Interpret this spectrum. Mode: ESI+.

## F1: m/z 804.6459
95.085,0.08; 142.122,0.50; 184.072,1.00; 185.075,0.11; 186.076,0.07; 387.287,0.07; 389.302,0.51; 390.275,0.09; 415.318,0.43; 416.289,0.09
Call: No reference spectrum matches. No formula scored well. Fragments with one fitting formula: 142.122 C8H16NO+, 95.085 C7H11+. RT = 58.1 min

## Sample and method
Species: Mus musculus
Study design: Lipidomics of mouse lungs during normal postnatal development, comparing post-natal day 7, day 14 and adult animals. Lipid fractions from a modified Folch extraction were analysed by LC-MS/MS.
Material: lung
Method: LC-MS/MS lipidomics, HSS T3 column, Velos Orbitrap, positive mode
Strain: C57BL/6J
Title: Lipidomics reveals dramatic lipid compositional changes in the maturing postnatal lung
